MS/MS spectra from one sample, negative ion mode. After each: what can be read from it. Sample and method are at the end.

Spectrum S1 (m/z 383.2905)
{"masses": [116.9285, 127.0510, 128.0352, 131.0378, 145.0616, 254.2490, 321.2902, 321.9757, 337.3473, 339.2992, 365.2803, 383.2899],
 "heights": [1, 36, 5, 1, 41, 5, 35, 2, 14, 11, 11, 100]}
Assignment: [M-H]- of C21H40N2O4; probably Gln-C16:0, CCCCCCCCCCCCCCCC(=O)NC(CCC(N)=O)C(=O)O or a near isomer. Class: Carboxylic acids and derivatives. Confidence 0.85. Elutes at 357 s. Collision energy 30.
Possible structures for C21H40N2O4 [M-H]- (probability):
- Gln-C16:0, CCCCCCCCCCCCCCCC(=O)NC(CCC(N)=O)C(=O)O (85%)
- none of these (15%)
Peak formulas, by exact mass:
- 383.2899: C21H39N2O4- (precursor)
- 365.2803: C21H37N2O3-
- 321.2902: C20H37N2O-
- 254.2490: C16H32NO-
- 145.0616: C5H9N2O3-
- 128.0352: C5H6NO3-
- 127.0510: C5H7N2O2-

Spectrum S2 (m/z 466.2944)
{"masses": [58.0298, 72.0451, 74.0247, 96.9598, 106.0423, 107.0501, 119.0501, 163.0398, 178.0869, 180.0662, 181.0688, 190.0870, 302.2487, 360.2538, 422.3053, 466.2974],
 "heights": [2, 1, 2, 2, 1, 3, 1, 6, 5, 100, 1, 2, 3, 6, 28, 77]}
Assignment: Tentatively the lipid FA 20:4 amide of tyrosine (C29H41NO4, [M-H]-). Confidence 0.53. Elutes at 363 s. Collision energy 30.
Peak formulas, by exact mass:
- 466.2974: C29H40NO4- (precursor)
- 422.3053: C28H40NO2-
- 360.2538: C22H34NO3-
- 180.0662: C9H10NO3-
- 178.0869: C10H12NO2-
- 163.0398: C9H7O3-

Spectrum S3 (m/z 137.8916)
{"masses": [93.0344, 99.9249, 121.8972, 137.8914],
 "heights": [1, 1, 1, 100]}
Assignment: Reads as inorganic or metal-containing ion. This scan alone may not settle the call. Confidence 0.78. Elutes at 361 s. Collision energy 30.

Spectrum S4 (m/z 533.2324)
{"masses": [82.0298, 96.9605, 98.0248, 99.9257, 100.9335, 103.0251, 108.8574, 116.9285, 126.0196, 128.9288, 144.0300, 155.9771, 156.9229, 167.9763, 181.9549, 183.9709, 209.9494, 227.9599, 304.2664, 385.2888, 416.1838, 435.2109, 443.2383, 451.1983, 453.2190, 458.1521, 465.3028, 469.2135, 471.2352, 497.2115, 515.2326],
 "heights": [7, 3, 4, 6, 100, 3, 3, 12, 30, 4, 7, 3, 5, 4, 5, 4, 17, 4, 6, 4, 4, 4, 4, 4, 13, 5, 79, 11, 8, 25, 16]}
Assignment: Losses from the precursor: 2 H2O to 497.2115. Elutes at 356 s. Collision energy 30.

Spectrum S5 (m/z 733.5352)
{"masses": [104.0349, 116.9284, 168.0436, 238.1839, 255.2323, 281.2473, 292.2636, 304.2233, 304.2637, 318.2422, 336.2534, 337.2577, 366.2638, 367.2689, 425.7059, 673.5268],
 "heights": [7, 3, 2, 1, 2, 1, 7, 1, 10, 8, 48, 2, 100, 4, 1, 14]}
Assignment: Tentative composition C42H73N2O8-. Class: Carboxylic acids and derivatives. Confidence 0.81. Elutes at 358 s. Collision energy 30.
Peak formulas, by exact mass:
- 673.5268: C41H71NO6-•
- 366.2638: C21H36NO4-
- 336.2534: C20H34NO3-
- 318.2422: C20H32NO2-
- 304.2637: C20H34NO-
- 292.2636: C19H34NO-
- 104.0349: C3H6NO3-

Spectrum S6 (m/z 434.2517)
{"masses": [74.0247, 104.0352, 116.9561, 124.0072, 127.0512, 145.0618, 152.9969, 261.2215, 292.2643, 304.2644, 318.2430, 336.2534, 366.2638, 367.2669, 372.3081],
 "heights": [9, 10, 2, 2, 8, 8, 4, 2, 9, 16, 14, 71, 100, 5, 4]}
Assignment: Tentatively the lipid FA 18:2 amide of serine (C21H37NO4, [M-H+HCOONa]-). This ion alone may not settle the call. Confidence 0.56. Elutes at 358 s. Collision energy 30.
Peak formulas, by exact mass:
- 366.2638: C21H36NO4-
- 336.2534: C20H34NO3-
- 318.2430: C20H32NO2-
- 304.2644: C20H34NO-
- 292.2643: C19H34NO-
- 104.0352: C3H6NO3-
- 74.0247: C2H4NO2-

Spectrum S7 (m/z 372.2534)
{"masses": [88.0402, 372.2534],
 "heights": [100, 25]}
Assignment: Tentatively the lipid FA 20:4 amide of serine (C23H37NO4, [M-H-H2O]-). This ion alone may not settle the call. Confidence 0.57. Elutes at 359 s. Collision energy 30.
Peak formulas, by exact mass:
- 372.2534: C23H34NO3- (precursor)
- 88.0402: C3H6NO2-

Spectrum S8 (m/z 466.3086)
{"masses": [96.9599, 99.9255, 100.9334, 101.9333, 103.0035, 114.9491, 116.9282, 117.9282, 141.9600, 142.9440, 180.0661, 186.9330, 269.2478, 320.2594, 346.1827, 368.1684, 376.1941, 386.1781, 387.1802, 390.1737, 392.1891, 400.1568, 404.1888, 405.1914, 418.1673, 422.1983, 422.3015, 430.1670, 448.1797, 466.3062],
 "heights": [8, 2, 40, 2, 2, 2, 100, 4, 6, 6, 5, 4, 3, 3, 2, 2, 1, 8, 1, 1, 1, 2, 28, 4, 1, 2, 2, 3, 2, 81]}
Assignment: Tentative composition C27H45O4S-. What was isolated is the M+1 isotope of that ion. The spectrum may be mixed. Elutes at 358 s. Collision energy 30.

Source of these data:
Organism: Mus musculus
Mass spectrometer: Thermo Orbitrap Exploris 120
This injection: dose: 0 mg/kg; time: 8 weeks; strain: C57BL/6J; treatment: saline control (gavage); material: ileal contents; extract: 80% methanol-water
Project: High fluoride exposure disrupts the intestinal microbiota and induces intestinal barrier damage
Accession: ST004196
